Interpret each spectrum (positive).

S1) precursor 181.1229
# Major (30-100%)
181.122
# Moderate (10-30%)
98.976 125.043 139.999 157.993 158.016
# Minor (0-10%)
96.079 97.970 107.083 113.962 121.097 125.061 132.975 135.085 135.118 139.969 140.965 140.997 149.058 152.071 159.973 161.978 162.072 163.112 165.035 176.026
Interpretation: Ion formula C11H17O2+; adduct and structure open. This scan alone may not settle the call. It comes off at 6.1 min.

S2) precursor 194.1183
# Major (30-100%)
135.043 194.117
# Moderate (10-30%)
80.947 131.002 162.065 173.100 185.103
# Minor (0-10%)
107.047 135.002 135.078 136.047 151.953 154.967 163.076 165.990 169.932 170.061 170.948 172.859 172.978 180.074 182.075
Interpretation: Ion formula probably C11H16NO2+. This scan alone may not settle the call. It comes off at 6.1 min.

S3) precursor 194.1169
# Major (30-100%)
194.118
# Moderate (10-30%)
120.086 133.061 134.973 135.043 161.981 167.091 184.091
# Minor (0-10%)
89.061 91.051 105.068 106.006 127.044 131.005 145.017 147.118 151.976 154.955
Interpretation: Ion formula probably C11H16NO2+. This scan alone may not settle the call. It comes off at 6.2 min.

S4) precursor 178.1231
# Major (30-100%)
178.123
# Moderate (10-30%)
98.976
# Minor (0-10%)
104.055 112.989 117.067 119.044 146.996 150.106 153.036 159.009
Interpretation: Ion formula probably C11H16NO+. This scan alone may not settle the call. It comes off at 6.2 min.

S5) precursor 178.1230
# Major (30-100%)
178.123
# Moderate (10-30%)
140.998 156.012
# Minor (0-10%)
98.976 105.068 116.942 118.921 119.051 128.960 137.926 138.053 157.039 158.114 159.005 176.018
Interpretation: Ion formula probably C11H16NO+. This scan alone may not settle the call. It comes off at 6.2 min.

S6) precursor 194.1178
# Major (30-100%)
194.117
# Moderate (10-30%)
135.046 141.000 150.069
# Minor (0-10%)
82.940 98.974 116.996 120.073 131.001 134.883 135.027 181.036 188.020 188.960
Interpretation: Ion formula probably C11H16NO2+. It comes off at 6.2 min.

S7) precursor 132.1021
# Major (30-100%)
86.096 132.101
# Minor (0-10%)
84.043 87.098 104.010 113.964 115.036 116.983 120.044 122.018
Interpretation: Ion C6H14NO2+, likely [M+H]+ of C6H13NO2; structure open. Likely class: Carboxylic acids and derivatives. This scan alone may not settle the call. It comes off at 6.2 min.
Peak formulas, by exact mass: 132.101 = C6H14NO2+ (precursor) | 86.096 = C5H12N+ loss of CH2O2
Chance of each structure for C6H13NO2 [M+H]+: Leucine, CC(C)CC(N)C(=O)O: 25% | Isoleucine, CCC(C)C(N)C(=O)O: 3% | other: 72%

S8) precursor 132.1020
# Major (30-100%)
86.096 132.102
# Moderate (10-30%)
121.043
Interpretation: Ion C6H14NO2+, likely [M+H]+ of C6H13NO2; structure open. Likely class: Carboxylic acids and derivatives. This scan alone may not settle the call. It comes off at 6.2 min.
Peak formulas, by exact mass: 132.102 = C6H14NO2+ (precursor) | 86.096 = C5H12N+ loss of CH2O2
Chance of each structure for C6H13NO2 [M+H]+: Isoleucine, CCC(C)C(N)C(=O)O: 13% | Leucine, CC(C)CC(N)C(=O)O: 4% | other: 83%

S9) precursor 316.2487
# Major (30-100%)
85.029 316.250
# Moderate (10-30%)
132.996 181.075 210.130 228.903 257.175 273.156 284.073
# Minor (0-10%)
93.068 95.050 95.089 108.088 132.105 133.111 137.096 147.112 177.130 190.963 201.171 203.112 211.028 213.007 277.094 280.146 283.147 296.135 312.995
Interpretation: Ion formula C17H34NO4+; adduct and structure open. It comes off at 6.4 min.

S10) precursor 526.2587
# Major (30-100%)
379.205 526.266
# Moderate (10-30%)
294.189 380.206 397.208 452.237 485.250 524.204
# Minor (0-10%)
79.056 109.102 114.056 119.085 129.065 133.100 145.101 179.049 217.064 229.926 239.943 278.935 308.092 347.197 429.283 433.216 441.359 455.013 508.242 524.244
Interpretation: Low-mass fragments fit 145.101 C11H13+, 119.085 C9H11+, 114.056 C5H8NO2+. It comes off at 6.4 min.

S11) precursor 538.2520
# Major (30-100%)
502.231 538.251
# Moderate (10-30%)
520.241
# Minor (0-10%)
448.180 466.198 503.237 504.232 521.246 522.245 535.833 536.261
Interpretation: Losses from the precursor: H2O to 520.241, 2 H2O to 502.231. It comes off at 6.5 min.

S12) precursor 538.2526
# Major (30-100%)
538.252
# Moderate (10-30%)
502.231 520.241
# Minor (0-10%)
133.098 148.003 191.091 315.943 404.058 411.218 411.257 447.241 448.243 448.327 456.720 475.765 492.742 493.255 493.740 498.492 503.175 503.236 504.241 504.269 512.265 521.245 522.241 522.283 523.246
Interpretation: Losses from the precursor: H2O to 520.241, 2 H2O to 502.231. It comes off at 6.5 min.

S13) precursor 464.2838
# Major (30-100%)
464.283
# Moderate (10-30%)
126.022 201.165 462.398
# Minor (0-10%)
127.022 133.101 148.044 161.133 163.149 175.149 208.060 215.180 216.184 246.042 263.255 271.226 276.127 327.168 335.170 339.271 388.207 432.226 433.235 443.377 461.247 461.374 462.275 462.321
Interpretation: Ion formula C26H42NO4S+; adduct and structure open. This scan alone may not settle the call. It comes off at 6.5 min.

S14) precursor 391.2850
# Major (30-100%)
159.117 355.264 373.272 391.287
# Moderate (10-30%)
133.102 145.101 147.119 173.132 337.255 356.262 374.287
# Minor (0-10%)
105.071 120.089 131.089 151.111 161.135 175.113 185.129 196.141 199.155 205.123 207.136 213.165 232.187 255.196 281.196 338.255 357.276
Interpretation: Losses from the precursor: 2 H2O to 355.264. Low-mass fragments fit 173.132 C13H17+, 159.117 C12H15+, 145.101 C11H13+, 133.102 C10H13+. It comes off at 6.5 min.

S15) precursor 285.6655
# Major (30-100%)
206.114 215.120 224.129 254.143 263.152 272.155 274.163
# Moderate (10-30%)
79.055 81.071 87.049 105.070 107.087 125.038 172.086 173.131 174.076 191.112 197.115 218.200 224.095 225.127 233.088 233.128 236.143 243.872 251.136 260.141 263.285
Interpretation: Not annotated. It comes off at 6.5 min.

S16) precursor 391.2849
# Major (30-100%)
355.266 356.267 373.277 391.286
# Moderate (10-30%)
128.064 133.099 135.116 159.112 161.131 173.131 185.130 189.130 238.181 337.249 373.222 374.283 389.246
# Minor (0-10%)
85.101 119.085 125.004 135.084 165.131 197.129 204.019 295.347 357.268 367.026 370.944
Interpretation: Ion formula C24H39O4+; adduct and structure open. It comes off at 6.5 min.

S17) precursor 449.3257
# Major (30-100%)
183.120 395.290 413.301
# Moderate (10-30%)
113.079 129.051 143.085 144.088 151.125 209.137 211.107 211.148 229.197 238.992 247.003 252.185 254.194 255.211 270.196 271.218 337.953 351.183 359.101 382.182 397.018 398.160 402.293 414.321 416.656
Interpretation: Ion formula probably C27H45O5+. Some main peaks are unassigned, so the spectrum may be mixed. It comes off at 6.6 min.

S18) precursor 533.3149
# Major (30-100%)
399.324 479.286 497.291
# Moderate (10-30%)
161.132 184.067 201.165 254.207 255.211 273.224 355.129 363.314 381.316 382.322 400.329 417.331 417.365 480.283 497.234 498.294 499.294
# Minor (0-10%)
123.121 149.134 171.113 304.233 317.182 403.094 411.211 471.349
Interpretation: Ion formula C27H49O8S+; adduct and structure open. Some main peaks are unassigned, so the spectrum may be mixed. It comes off at 6.6 min.

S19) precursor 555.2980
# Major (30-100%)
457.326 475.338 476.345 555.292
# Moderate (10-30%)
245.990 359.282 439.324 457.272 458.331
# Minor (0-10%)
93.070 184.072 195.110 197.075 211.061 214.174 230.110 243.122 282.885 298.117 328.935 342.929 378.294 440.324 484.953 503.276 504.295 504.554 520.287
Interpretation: Ion C27H48NaO8S+, likely [M+Na]+ of C27H48O8S; structure open. It comes off at 6.6 min.

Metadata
Species: Mus musculus
Mass spectrometer: Bruker impact HD (Q-TOF)
Study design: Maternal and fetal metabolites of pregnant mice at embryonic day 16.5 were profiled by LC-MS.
Time: embryonic day 16.5
Study: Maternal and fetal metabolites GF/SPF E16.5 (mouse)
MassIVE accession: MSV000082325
